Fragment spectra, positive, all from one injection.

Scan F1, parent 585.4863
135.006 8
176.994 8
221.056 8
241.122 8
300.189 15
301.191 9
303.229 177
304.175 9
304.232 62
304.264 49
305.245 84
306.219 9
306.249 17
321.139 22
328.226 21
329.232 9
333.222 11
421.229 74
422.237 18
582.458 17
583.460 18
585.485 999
Best ion formula, uncertain: C38H65O4+. This ion alone may not settle the call. Elutes at 588 s.

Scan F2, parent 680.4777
383.134 31
439.200 259 C26H32O4P+
440.200 47
495.261 999 C30H40O4P+
496.265 326
497.263 64
551.324 934 C34H48O4P+
552.328 368
553.339 61 C34H50O4P+
607.387 595 C38H56O4P+ (C4H11N lost)
608.393 236
609.391 39
663.449 277 C42H64O4P+ (NH3 lost)
664.451 112
665.460 36
[M+NH4]+ of C42H63O4P, probably Tris(2,4-di-tert-butylphenyl)phosphate, CC(C)(C)c1ccc(OP(=O)(Oc2ccc(C(C)(C)C)cc2C(C)(C)C)Oc2ccc(C(C)(C)C)cc2C(C)(C)C)c(C(C)(C)C)c1. Class: Organic phosphoric acids and derivatives. Estimated probability 0.80. Elutes at 593 s.
Ranked candidates for C42H63O4P [M+NH4]+: 0.80 Tris(2,4-di-tert-butylphenyl)phosphate, CC(C)(C)c1ccc(OP(=O)(Oc2ccc(C(C)(C)C)cc2C(C)(C)C)Oc2ccc(C(C)(C)C)cc2C(C)(C)C)c(C(C)(C)C)c1; 0.20 other

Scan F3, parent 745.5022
146.986 106
203.038 89
321.142 171
325.170 171
325.211 999
326.215 278
327.223 707
328.230 177
421.184 175
421.228 712
422.240 161
460.243 72 C22H39NO7P+
463.209 70 C21H36O9P+
588.525 57
589.553 64
607.464 238
608.478 163
678.542 54
685.405 70
686.388 76
743.540 146
743.607 89
Best ion formula, uncertain: C39H74N2O9P+. A better scan would help confirm this. Estimated probability 0.59. Elutes at 597 s.

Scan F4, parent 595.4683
134.999 75
135.119 72
198.100 74
198.128 67
199.125 61
262.252 288
263.253 89
264.264 170
281.253 85
282.266 63
292.271 107
292.299 200
313.208 607 C19H30NaO2+
314.213 200
327.224 999 C20H32NaO2+
328.219 153
421.187 89
421.238 244
592.523 100
593.458 80
593.520 65
595.463 342 C37H64NaO4+ (precursor)
Best ion formula, uncertain: C37H64NaO4+. A better scan would help confirm this. Estimated probability 0.73. Elutes at 602 s.
Ranked candidates for C37H64O4 [M+Na]+: 0.13 CCCCCC=CCC=CCCCCCCCC(=O)OC(C=CCC=CCCCCCC)CCCCCCC(=O)O; 0.03 CCCCCC=CCC=CCCCCCCCC(=O)OC(C=CC=CCCCCCCCC(=O)OC)CCCCC (in silico); 0.84 other

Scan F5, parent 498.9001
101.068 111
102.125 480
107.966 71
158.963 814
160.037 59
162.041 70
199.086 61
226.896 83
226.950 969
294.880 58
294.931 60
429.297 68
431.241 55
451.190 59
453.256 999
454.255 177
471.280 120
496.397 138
Reads as inorganic or metal-containing ion. A better scan would help confirm this. Estimated probability 0.78. Elutes at 605 s.

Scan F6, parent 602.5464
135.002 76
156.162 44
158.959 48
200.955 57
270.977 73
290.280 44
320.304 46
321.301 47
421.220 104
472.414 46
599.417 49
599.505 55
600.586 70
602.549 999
Composition C37H73NNaO3+; not identified further. This ion alone may not settle the call. Elutes at 610 s.

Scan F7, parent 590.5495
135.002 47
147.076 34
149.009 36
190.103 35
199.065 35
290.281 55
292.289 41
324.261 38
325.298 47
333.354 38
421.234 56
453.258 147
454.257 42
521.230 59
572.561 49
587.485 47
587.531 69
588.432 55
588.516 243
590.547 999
Best ion formula, uncertain: C38H72NO3+. A better scan would help confirm this. Elutes at 611 s.

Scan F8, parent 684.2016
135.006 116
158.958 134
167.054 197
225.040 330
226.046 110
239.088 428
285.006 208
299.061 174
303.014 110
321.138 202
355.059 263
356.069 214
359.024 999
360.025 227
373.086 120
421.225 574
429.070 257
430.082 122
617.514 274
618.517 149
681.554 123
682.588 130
Reads as siloxane background ion. A better scan would help confirm this. Estimated probability 0.93. Elutes at 624 s.

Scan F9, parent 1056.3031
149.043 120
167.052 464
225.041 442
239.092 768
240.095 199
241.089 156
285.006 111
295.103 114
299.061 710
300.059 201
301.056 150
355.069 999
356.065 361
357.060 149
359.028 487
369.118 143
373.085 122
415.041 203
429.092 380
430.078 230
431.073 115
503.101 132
Reads as siloxane background ion. Estimated probability 0.95. Elutes at 629 s.

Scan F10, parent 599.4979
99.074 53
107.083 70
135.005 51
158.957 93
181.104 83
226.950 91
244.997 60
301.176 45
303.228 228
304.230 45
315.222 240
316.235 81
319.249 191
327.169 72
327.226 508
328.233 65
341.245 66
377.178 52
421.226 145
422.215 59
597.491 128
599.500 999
Best ion formula, uncertain: C37H68NaO4+. A better scan would help confirm this. Elutes at 635 s.

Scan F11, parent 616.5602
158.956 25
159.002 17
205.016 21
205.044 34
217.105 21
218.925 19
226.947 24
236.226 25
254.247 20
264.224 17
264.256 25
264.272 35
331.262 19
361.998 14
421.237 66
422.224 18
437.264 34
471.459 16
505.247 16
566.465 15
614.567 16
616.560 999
Best ion formula, uncertain: C40H74NO3+. A better scan would help confirm this. Elutes at 638 s.

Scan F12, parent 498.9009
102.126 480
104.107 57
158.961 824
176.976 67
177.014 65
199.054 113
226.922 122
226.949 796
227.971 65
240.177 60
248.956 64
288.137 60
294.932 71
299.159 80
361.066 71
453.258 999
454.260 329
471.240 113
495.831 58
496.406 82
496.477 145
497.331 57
Reads as inorganic or metal-containing ion. A better scan would help confirm this. Estimated probability 0.78. Elutes at 641 s.

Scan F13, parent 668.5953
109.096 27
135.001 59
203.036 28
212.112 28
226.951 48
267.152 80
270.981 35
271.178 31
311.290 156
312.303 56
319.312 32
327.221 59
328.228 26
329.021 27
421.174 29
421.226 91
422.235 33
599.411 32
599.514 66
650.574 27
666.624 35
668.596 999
Best ion formula, uncertain: C42H79NNaO3+. This ion alone may not settle the call. Elutes at 642 s.

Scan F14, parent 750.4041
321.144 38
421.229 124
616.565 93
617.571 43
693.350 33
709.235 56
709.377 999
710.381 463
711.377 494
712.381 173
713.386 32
Ranked ion formulas (unconfirmed): C39H60NO13+ (76% of fragment height). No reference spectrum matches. Elutes at 643 s.

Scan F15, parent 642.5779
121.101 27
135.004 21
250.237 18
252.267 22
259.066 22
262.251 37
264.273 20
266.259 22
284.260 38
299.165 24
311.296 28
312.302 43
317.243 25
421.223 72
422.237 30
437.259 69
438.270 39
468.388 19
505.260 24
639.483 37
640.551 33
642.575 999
Best ion formula, uncertain: C42H76NO3+. A better scan would help confirm this. Elutes at 645 s.

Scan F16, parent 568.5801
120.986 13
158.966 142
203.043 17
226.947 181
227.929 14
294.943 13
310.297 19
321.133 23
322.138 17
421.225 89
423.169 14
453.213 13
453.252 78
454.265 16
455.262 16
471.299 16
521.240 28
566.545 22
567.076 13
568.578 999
Reads as inorganic or metal-containing ion. A better scan would help confirm this. Estimated probability 0.68. Elutes at 646 s.

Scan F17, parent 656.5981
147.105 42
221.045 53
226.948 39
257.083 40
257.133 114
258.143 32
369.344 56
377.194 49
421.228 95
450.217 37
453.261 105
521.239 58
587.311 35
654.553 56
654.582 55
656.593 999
Best ion formula, uncertain: C41H79NNaO3+. This ion alone may not settle the call. Elutes at 661 s.

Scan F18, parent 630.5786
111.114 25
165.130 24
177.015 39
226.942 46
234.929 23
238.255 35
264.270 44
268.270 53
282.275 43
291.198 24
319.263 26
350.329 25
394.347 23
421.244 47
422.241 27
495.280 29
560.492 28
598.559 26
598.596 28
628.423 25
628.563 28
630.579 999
Best ion formula, uncertain: C41H76NO3+. A better scan would help confirm this. Elutes at 665 s.

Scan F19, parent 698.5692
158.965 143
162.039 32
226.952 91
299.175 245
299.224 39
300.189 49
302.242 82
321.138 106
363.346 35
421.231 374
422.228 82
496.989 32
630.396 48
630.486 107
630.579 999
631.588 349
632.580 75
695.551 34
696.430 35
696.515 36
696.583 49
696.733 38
Reads as inorganic or metal-containing ion. Estimated probability 0.80. Elutes at 668 s.

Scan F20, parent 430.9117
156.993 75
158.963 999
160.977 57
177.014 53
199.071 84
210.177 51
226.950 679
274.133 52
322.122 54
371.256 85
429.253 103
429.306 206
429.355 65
Reads as inorganic or metal-containing ion. Estimated probability 0.80. Elutes at 670 s.

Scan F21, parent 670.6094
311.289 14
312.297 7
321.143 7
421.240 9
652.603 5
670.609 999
Composition C42H81NNaO3+; not identified further. This ion alone may not settle the call. Elutes at 689 s.

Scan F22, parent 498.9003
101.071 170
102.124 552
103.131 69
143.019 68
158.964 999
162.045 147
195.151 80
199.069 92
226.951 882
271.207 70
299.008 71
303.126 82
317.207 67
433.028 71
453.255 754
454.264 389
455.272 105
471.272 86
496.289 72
Reads as inorganic or metal-containing ion. A better scan would help confirm this. Estimated probability 0.78. Elutes at 704 s.

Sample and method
Source given for the study: animalia
Instrument: maXis
Preparation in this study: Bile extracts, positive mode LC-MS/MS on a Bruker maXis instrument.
Method: positive mode LC-MS/MS, maXis
Material: bile
Title: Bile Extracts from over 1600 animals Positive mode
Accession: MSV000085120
